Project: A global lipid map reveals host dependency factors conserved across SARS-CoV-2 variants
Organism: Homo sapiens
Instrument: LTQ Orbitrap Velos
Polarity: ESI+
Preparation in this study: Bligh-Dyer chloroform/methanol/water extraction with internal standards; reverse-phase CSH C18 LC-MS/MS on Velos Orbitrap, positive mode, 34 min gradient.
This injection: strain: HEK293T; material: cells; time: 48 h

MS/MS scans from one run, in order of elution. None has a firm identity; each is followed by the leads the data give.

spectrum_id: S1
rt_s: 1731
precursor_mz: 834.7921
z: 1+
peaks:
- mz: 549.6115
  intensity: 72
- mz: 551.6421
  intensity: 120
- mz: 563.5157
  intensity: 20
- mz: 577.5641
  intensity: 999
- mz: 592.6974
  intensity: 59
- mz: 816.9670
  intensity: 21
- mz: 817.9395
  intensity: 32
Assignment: Ion formula probably C53H104NO5+.

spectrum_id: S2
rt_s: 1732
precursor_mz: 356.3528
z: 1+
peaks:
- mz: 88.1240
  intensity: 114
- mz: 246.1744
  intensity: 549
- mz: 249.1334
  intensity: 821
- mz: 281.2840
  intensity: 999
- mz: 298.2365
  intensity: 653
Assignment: Ion formula C22H46NO2+; adduct and structure open.

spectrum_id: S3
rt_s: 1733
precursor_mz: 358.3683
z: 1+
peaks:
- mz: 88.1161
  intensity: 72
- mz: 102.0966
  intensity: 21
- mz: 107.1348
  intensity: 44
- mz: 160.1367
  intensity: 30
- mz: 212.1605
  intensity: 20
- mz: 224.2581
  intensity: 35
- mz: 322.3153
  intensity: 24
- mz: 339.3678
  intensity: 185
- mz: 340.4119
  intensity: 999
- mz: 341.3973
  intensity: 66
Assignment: Ion formula C22H48NO2+; adduct and structure open. A better scan would help confirm this.

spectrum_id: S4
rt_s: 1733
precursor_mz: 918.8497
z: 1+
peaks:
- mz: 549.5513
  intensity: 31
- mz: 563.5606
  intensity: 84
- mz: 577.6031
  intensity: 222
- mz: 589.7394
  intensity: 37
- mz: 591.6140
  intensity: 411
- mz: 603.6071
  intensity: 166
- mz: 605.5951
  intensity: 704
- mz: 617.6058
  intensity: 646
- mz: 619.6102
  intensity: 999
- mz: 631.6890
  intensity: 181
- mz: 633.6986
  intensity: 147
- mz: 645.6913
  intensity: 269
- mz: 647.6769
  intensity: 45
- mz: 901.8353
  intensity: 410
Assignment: Ion formula probably C58H112NO6+.

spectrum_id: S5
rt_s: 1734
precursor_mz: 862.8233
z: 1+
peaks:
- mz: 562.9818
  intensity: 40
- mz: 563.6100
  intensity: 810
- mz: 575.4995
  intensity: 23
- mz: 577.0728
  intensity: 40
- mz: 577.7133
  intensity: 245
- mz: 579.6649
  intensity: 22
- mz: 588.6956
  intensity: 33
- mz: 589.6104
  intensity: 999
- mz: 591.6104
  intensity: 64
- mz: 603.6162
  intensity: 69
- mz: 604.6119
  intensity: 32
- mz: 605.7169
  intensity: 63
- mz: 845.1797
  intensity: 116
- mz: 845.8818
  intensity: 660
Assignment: Ion formula probably C55H108NO5+.

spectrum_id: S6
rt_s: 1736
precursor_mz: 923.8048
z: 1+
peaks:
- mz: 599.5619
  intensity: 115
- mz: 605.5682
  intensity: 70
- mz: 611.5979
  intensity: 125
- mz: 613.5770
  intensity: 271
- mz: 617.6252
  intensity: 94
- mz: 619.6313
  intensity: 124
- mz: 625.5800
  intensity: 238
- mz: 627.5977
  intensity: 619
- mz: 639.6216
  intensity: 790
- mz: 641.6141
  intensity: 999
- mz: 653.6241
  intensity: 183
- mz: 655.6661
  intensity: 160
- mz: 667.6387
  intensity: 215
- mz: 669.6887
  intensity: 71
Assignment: Ion formula C58H108NaO6+; adduct and structure open. This ion alone may not settle the call.

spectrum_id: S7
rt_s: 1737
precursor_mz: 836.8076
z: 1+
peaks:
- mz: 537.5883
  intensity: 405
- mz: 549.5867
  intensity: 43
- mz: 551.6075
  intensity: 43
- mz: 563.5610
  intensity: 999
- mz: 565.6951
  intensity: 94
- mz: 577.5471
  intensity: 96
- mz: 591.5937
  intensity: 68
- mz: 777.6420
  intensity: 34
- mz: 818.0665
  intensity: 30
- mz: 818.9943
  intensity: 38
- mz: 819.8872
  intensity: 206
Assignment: Ion formula C53H106NO5+; adduct and structure open. A better scan would help confirm this.

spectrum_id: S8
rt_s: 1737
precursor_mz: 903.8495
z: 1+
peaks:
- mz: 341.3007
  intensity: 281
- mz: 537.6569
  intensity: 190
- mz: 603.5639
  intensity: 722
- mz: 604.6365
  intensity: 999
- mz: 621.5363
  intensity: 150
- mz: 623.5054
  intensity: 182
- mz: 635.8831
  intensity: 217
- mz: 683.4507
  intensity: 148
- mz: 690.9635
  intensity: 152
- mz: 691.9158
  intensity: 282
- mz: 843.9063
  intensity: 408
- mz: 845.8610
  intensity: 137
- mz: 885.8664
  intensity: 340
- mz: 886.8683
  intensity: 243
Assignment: Ion formula probably C57H111N2O5+. This ion alone may not settle the call.

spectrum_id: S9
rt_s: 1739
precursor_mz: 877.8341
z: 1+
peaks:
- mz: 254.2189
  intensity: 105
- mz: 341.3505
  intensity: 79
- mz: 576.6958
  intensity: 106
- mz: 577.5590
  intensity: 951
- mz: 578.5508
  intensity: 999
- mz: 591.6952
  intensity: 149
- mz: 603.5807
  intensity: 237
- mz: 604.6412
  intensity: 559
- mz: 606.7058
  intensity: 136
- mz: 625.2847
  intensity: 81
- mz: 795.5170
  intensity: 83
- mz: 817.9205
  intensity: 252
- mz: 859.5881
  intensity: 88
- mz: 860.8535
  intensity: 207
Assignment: Ion formula probably C55H109N2O5+.

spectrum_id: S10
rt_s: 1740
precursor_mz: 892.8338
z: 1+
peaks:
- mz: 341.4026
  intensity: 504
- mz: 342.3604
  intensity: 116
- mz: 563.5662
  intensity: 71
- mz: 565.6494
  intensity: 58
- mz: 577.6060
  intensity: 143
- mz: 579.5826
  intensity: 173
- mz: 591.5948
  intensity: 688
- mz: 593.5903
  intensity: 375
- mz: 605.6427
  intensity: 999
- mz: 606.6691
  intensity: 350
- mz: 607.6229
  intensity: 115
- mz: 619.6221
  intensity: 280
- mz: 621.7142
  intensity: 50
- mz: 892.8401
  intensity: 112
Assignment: Ion formula probably C56H110NO6+.

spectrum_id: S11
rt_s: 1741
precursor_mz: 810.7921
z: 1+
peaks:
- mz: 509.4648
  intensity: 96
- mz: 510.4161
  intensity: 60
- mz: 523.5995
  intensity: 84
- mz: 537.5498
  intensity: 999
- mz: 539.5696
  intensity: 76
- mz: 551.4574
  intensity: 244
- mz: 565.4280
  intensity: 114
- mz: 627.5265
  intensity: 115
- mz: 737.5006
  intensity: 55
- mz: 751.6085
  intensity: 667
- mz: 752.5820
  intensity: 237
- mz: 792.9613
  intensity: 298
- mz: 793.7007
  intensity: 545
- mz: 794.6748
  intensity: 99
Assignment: Ion formula probably C51H104NO5+. Much of the strong signal is not assigned to this ion.

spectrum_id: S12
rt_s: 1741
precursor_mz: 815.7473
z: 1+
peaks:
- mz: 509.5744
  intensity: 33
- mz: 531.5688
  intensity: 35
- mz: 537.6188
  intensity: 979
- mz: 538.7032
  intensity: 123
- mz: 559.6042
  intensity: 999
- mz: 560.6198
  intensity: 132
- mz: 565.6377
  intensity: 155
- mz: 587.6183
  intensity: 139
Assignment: Ion formula probably C51H100NaO5+. This ion alone may not settle the call.

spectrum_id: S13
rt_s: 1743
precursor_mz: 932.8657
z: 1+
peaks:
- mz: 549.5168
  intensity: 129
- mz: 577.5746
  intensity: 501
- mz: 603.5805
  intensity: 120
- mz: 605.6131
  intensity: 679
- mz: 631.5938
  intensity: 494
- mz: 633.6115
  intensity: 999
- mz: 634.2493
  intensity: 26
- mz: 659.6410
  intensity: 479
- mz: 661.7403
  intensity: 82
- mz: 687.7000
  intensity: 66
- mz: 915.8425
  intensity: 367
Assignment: Ion formula probably C59H114NO6+.

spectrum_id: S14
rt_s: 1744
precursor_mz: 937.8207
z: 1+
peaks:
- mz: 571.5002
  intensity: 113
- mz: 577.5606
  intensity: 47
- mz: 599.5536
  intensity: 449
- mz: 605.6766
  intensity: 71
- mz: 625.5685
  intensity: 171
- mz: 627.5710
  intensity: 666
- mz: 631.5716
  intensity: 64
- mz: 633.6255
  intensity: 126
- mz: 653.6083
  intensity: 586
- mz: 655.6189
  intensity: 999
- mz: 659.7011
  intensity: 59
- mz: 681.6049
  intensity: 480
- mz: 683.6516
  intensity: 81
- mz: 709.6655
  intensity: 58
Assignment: Ion formula probably C61H109O6+. A better scan would help confirm this.

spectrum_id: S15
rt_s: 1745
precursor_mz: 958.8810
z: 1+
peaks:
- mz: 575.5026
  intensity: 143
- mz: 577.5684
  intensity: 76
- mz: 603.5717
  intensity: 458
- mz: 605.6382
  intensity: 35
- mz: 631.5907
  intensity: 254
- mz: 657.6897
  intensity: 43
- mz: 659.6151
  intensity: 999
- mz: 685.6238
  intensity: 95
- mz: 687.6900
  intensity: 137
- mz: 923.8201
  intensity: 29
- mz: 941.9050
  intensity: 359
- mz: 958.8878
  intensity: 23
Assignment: Ion formula C61H116NO6+; adduct and structure open. A better scan would help confirm this.
